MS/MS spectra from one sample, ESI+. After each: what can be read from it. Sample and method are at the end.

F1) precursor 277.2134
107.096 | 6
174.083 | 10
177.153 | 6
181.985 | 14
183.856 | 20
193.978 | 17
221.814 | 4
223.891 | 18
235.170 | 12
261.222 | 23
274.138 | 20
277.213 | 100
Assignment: Best ion formula, uncertain: C16H30NaO2+. This ion alone may not settle the call. Some main peaks are unassigned, so the spectrum may be mixed. tR 7.4 min.

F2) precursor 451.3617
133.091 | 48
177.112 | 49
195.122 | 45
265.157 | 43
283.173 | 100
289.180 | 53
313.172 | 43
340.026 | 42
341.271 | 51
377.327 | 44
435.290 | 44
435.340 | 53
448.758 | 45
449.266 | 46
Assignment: Best ion formula, uncertain: C24H51O7+. A better scan would help confirm this. Some main peaks are unassigned, so the spectrum may be mixed. tR 6.9 min.

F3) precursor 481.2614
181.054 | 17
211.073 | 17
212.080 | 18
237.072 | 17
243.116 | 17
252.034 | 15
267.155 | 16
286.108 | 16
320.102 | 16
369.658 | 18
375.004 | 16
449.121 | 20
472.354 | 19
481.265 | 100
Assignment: Best ion formula, uncertain: C20H42NaO11+. This ion alone may not settle the call. Some main peaks are unassigned, so the spectrum may be mixed. tR 2.8 min.

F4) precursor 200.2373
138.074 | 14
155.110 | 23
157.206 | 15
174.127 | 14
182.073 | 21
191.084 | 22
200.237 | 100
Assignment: Best ion formula, uncertain: C13H30N+. tR 4.9 min.

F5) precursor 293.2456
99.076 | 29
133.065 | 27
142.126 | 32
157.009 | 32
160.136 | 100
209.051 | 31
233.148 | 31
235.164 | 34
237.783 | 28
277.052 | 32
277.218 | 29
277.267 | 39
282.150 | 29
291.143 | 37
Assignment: Composition C14H33N2O4+; not identified further. A better scan would help confirm this. Some main peaks are unassigned, so the spectrum may be mixed. tR 5.5 min.

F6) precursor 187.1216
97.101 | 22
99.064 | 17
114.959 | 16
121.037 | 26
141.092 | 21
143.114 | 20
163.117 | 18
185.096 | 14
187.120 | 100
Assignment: Best ion formula, uncertain: C10H16N2Na+. This ion alone may not settle the call. tR 4.4 min.

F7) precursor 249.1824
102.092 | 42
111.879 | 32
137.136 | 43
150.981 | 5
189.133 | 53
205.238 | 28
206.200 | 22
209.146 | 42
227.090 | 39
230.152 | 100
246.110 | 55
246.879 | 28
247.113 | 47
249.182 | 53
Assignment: Composition C14H26NaO2+; not identified further. This ion alone may not settle the call. Some main peaks are unassigned, so the spectrum may be mixed. tR 6.8 min.

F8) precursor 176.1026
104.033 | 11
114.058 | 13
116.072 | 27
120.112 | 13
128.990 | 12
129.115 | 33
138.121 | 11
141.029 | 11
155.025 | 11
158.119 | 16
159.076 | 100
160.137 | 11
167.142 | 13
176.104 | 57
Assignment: Composition C6H14N3O3+; not identified further. tR 0.4 min.

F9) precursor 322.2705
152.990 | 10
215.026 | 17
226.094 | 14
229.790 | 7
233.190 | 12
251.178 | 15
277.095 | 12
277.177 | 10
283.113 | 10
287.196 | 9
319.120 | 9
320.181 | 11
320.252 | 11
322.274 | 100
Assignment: Composition C18H37NNaO2+; not identified further. This ion alone may not settle the call. tR 5.5 min.

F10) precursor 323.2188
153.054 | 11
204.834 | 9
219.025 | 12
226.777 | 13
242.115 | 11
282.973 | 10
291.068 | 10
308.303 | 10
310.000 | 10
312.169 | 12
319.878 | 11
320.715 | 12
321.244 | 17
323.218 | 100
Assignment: Best ion formula, uncertain: C17H32NaO4+. This ion alone may not settle the call. Some main peaks are unassigned, so the spectrum may be mixed. tR 6.3 min.

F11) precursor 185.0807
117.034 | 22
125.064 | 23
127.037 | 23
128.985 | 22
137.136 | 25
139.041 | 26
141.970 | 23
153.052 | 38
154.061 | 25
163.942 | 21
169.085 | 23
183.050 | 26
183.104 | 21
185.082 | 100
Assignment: Composition C9H13O4+; not identified further. Some main peaks are unassigned, so the spectrum may be mixed. tR 2.3 min.

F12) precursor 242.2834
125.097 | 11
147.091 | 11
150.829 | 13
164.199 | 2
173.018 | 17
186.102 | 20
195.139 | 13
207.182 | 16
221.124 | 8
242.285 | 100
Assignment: Best ion formula, uncertain: C16H36N+. A better scan would help confirm this. tR 5.7 min.

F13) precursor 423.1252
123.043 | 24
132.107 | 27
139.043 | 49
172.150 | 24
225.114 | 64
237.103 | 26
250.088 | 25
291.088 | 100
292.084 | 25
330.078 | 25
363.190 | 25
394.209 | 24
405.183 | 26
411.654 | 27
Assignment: Best ion formula, uncertain: C20H23O10+. A better scan would help confirm this. Some main peaks are unassigned, so the spectrum may be mixed. tR 2.0 min.

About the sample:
Species: Homo sapiens
Instrument: maXis
Preparation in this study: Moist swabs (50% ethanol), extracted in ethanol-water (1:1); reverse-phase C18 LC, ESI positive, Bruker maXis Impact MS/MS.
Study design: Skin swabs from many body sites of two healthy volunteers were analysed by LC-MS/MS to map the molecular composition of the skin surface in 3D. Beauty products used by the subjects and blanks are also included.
Run details: material: skin swab; method: electrospray ionization (positive), C18 reverse phase, maXis Impact; extract: ethanol-water (1:1); clinical group: healthy
Title: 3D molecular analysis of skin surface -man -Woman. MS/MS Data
